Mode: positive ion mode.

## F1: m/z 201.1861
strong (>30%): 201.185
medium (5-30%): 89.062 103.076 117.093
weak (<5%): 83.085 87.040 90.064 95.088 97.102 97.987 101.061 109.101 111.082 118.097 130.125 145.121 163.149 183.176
Best ion formula, uncertain: C12H25O2+. tR 6.2 min.

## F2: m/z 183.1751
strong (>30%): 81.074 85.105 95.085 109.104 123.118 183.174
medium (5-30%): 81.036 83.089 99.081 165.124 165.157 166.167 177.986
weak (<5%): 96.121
Composition C12H23O+; not identified further. This scan alone may not settle the call. tR 6.3 min.

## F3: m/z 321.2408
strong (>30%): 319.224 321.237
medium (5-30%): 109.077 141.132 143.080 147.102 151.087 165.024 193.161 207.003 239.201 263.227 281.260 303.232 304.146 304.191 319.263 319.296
Formula candidates: C20H33O3+ (33% of fragment height). Assuming C20H33O3+: peaks explained: 303.232 C20H31O2+, 239.201 C15H27O2+, 193.161 C13H21O+, 147.102 C7H15O3+. Mass differences fit H2O to 303.232. tR 6.3 min.

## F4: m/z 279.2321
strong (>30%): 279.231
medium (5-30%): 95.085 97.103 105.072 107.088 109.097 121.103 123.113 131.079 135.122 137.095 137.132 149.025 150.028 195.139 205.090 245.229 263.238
Best ion formula, uncertain: C18H31O2+. tR 6.3 min.

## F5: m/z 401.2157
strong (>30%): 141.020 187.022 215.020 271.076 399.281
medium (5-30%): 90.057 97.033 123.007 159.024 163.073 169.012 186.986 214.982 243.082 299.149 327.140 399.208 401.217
Best ion formula, uncertain: C20H33O8+. This scan alone may not settle the call. tR 6.3 min.

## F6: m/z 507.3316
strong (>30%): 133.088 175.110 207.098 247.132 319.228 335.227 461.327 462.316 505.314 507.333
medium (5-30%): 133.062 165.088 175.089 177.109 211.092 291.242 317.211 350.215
Mass differences fit CH2O2 to 461.327. tR 6.3 min.

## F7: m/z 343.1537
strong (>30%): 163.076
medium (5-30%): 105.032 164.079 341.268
Tentatively Di(propylene glycol) dibenzoate, CC(COCC(C)OC(=O)c1ccccc1)OC(=O)c1ccccc1 (C20H22O5, [M+H]+). Class: Benzene and substituted derivatives. tR 6.4 min.
Possible structures for C20H22O5 [M+H]+ (probability): Di(propylene glycol) dibenzoate, CC(COCC(C)OC(=O)c1ccccc1)OC(=O)c1ccccc1, p=0.61; 2-(2-benzoyloxypropoxy)propyl benzoate, CC(COC(=O)c1ccccc1)OCC(C)OC(=O)c1ccccc1, p=0.11; 3-(3-benzoyloxypropoxy)propyl benzoate, O=C(OCCCOCCCOC(=O)c1ccccc1)c1ccccc1, p=0.10; 2-(1-benzoyloxypropan-2-yloxy)propyl benzoate, CC(COC(=O)c1ccccc1)OC(C)COC(=O)c1ccccc1, p=0.09; something else, p=0.09
Peaks: 163.076 C10H11O2+; 105.032 C7H5O+

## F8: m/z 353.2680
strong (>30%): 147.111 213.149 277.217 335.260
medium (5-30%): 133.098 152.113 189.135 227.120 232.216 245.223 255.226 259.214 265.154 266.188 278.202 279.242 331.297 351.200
Mass differences fit H2O to 335.260. Small ions: 147.111 C6H15N2O2+. tR 6.4 min.

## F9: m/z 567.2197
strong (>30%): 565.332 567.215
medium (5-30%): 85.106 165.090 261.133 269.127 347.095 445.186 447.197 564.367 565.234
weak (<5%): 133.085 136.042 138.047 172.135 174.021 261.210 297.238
Best ion formula, uncertain: C29H36NaO10+. This scan alone may not settle the call. tR 6.4 min.

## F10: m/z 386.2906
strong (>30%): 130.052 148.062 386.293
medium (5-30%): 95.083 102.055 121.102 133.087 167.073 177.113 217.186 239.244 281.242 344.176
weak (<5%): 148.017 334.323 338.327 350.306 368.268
Tentatively N-Palmitoyl glutamic acid, CCCCCCCCCCCCCCCC(=O)NC(CCC(=O)O)C(=O)O or a related isomer (C21H39NO5, [M+H]+). Class: Carboxylic acids and derivatives. tR 6.4 min.
Possible structures for C21H39NO5 [M+H]+ (probability): N-Palmitoyl glutamic acid, CCCCCCCCCCCCCCCC(=O)NC(CCC(=O)O)C(=O)O, p=0.31; something else, p=0.69
Peaks: 386.293 C21H40NO5+ (precursor); 148.062 C5H10NO4+; 121.102 C9H13+; 102.055 C4H8NO2+

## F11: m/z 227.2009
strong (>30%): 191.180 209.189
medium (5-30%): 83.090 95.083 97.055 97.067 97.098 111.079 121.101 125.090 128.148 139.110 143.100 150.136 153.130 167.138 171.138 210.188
C14H27O2+; most likely C14H26O2 as [M+H]+. No structure assigned. This scan alone may not settle the call. tR 6.5 min.
Possible structures for C14H26O2 [M+H]+ (probability): delta-Tetradecalactone, CCCCCCCCCC1CCCC(=O)O1, p=0.17; something else, p=0.83
Peaks: 209.189 C14H25O+; 191.180 C14H23+; 171.138 C10H19O2+; 139.110 C9H15O+; 121.101 C9H13+; 97.067 C6H9O+

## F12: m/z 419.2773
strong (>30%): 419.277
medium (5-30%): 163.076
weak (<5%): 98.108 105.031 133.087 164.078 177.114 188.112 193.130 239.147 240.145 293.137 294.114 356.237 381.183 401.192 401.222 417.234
Unassigned. tR 6.5 min.

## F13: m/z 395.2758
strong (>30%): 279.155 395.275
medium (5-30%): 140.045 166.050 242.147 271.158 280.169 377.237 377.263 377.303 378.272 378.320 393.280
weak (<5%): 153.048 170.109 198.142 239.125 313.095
Unknown. tR 6.5 min.

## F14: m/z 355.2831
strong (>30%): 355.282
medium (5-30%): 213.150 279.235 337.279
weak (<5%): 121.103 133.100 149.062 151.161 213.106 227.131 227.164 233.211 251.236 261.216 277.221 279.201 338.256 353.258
Best ion formula, uncertain: C21H39O4+. This scan alone may not settle the call. tR 6.5 min.

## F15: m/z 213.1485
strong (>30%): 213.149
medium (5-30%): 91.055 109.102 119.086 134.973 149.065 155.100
Best ion formula, uncertain: C12H21O3+. This scan alone may not settle the call. tR 6.6 min.
Possible structures for C12H20O3 [M+H]+ (probability): 4,4,5,7,7-pentamethyl-3,6-dioxabicyclo[3.2.2]nonan-2-one, CC1(C)OC2(C)CCC1C(=O)OC2(C)C, p=0.04; 3-butyl-5-(prop-2-enoxymethyl)oxolan-2-one, C=CCOCC1CC(CCCC)C(=O)O1, p=0.04; CC1(C)C2CCC1(C)C(O)(CC(=O)O)C2, p=0.03; something else, p=0.89
Peaks: 213.149 C12H21O3+ (precursor); 119.086 C9H11+; 109.102 C8H13+; 91.055 C7H7+

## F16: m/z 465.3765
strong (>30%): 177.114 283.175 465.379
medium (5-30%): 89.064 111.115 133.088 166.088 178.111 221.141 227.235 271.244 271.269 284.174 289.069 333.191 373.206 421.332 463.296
Best ion formula, uncertain: C25H53O7+. tR 6.6 min.

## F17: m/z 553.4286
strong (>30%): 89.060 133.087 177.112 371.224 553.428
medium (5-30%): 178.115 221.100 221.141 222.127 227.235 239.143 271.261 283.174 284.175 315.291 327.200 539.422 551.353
Best ion formula, uncertain: C29H61O9+. Class: Organooxygen compounds. tR 6.6 min.
Possible structures for C29H60O9 [M+H]+ (probability): CCCCCCCCCCCCCOCCOCCOCCOCCOCCOCCOCCOCCO, p=0.05; CCCCCCCCCCCC(C)OCCOCCOCCOCCOCCOCCOCCOCCO, p=0.03; CC(C)CCCCCCCCCCOCCOCCOCCOCCOCCOCCOCCOCCO, p=0.03; something else, p=0.89
Peaks: 553.428 C29H61O9+ (precursor); 371.224 C16H35O9+; 327.200 C14H31O8+; 315.291 C19H39O3+; 283.174 C12H27O7+; 271.261 C17H35O2+; 239.143 C17H19O+; 227.235 C15H31O+; 221.100 C9H17O6+; 177.112 C8H17O4+; 133.087 C6H13O3+; 89.060 C4H9O2+

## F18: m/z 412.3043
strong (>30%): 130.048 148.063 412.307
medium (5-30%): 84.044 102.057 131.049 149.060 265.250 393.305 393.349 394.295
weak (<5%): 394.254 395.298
Composition C23H42NO5+; not identified further. Some main peaks are unassigned, so the spectrum may be mixed. tR 6.6 min.

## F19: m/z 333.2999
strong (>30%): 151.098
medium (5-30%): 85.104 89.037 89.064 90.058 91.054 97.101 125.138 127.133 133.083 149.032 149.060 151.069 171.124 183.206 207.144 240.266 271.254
C19H41O4+; most likely C19H40O4 as [M+H]+. No structure assigned. tR 6.6 min.

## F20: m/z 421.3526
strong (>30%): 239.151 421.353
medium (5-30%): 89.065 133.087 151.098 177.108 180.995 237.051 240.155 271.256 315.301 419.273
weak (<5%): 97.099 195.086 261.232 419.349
C23H49O6+; most likely C23H48O6 as [M+H]+. No structure assigned. This scan alone may not settle the call. tR 6.7 min.
Possible structures for C23H48O6 [M+H]+ (probability): 2-[2-[2-[2-(2-tridecoxyethoxy)ethoxy]ethoxy]ethoxy]ethanol, CCCCCCCCCCCCCOCCOCCOCCOCCOCCO, p=0.30; CCCCCCCOCCOCCOCCOCCOCCOCCCCCC, p=0.05; CCCCCCCC(CCCCC)OCCOCCOCCOCCOCCO, p=0.04; CCCCCCCCOCCOCCOCCOCCOCCOCCCCC, p=0.03; CCCCCCCCCC(CCC)OCCOCCOCCOCCOCCO, p=0.03; something else, p=0.55
Peaks: 239.151 C10H23O6+; 195.086 C7H15O6+; 151.098 C6H15O4+

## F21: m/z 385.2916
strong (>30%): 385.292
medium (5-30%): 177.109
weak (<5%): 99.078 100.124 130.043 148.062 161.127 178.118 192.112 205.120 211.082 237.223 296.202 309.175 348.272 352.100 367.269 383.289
Best ion formula, uncertain: C22H41O5+. This scan alone may not settle the call. tR 6.7 min.

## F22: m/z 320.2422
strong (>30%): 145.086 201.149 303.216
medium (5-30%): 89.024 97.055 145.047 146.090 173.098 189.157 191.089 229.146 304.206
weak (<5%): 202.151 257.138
C16H34NO5+; most likely C16H30O5 as [M+NH4]+. No structure assigned. This scan alone may not settle the call. tR 6.7 min.
Peaks: 303.216 C16H31O5+; 201.149 C11H21O3+; 173.098 C12H13O+; 145.086 C7H13O3+; 89.024 C3H5O3+

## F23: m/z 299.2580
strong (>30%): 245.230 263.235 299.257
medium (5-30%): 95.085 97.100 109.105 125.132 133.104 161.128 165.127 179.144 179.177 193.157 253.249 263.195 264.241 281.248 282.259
Composition C18H35O3+; not identified further. tR 6.7 min.

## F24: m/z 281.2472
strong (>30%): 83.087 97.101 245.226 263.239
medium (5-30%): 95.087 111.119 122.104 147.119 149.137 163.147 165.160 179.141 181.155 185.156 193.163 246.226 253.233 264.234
Formula candidates: C18H33O2+ (49% of fragment height). Top candidate: [M+H]+ of C18H32O2. Assuming C18H33O2+: fragment formulas: 263.239 C18H31O+, 245.226 C18H29+, 179.141 C12H19O+, 163.147 C12H19+, 111.119 C8H15+, 97.101 C7H13+, 95.087 C7H11+, 83.087 C6H11+. Mass differences fit H2O to 263.239, 2 H2O to 245.226. tR 6.8 min.

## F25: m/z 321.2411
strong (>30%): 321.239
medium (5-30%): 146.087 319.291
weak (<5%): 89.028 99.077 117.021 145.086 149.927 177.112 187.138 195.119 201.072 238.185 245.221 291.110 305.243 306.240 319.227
Best ion formula, uncertain: C20H33O3+. This scan alone may not settle the call. tR 6.8 min.

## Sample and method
Source: Homo sapiens
MS platform: maXis
Study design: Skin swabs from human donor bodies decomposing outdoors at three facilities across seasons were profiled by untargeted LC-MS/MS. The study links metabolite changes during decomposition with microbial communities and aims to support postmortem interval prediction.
Sample metadata: treatment: decomposition of donor body outdoors; material: skin swab; clinical group: deceased; method: reverse phase C18, positive ESI, maXis II; extract: 80% methanol
Title: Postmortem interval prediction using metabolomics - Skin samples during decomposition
